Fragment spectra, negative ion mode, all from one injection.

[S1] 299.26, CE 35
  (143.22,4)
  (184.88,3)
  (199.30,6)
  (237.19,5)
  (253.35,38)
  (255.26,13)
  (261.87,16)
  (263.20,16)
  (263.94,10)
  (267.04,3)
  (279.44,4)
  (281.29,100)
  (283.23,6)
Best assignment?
Tentative composition C18H35O3-. This scan alone may not settle the call. tR 5759 s.

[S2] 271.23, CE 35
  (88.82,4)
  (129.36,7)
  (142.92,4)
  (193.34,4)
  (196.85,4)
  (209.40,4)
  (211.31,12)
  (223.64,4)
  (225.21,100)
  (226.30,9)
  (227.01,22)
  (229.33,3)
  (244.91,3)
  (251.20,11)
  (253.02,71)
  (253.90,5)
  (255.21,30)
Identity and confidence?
Tentative composition C16H31O3-. This scan alone may not settle the call. tR 5788 s.

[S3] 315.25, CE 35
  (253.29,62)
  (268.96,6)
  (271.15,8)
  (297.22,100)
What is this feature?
Ion formula C18H35O4-; adduct and structure open. This scan alone may not settle the call. tR 5793 s.

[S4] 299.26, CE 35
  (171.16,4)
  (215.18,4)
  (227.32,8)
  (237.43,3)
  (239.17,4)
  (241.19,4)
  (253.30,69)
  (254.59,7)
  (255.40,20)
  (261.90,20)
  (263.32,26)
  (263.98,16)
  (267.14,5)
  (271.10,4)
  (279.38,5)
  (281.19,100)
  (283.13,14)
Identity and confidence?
Tentative composition C18H35O3-. This scan alone may not settle the call. tR 5797 s.

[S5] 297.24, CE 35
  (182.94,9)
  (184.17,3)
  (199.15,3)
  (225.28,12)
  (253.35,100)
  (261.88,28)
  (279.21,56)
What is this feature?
Tentative composition C18H33O3-. This scan alone may not settle the call. tR 5800 s.

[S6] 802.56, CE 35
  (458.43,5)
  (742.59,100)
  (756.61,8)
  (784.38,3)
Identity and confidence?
Tentative composition C43H81NO10P-. This spectrum alone may not be enough to confirm it. tR 5822 s.

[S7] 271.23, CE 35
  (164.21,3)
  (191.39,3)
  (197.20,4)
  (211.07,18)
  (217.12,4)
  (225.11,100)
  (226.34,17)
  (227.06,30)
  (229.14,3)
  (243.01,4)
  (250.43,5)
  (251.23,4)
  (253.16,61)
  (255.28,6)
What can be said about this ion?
Tentative composition C16H31O3-. This scan alone may not settle the call. tR 5827 s.

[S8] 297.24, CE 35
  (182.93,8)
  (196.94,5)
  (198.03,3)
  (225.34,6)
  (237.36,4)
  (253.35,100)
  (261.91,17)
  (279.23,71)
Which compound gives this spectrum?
Ion formula C18H33O3-; adduct and structure open. This scan alone may not settle the call. tR 5849 s.

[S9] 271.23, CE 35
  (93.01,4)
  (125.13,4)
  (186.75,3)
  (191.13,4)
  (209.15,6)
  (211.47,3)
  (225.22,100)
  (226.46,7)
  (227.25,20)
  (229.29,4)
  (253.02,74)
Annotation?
Tentative composition C16H31O3-. This spectrum alone may not be enough to confirm it. tR 5863 s.

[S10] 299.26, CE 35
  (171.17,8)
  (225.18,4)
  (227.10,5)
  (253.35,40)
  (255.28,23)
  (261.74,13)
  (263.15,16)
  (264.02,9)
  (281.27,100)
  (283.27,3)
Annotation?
Tentative composition C18H35O3-. This scan alone may not settle the call. tR 5871 s.

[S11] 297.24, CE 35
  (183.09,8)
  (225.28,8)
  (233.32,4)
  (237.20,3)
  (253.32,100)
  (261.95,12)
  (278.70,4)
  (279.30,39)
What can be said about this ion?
Tentative composition C18H33O3-. This scan alone may not settle the call. tR 5883 s.

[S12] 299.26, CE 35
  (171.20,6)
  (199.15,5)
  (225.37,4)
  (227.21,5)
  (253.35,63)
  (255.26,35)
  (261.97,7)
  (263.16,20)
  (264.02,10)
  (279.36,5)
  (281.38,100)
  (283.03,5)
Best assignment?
Tentative composition C18H35O3-. This scan alone may not settle the call. tR 5906 s.

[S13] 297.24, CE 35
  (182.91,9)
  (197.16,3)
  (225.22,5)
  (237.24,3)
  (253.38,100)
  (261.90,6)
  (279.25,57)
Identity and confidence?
Ion formula C18H33O3-; adduct and structure open. This scan alone may not settle the call. tR 5921 s.

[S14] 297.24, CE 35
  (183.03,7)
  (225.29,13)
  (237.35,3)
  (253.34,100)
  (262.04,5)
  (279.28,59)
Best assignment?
Ion formula C18H33O3-; adduct and structure open. This scan alone may not settle the call. tR 5953 s.

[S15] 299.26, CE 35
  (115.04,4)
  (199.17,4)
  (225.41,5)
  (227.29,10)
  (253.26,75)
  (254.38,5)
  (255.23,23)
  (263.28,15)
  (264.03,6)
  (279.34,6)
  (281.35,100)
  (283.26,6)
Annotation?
Tentative composition C18H35O3-. This scan alone may not settle the call. tR 5979 s.

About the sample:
MS platform: LTQ-FT (Thermo Fisher Scientific)
This injection: a blank or control run
Data set: LC-MS analysis of parsley
Repository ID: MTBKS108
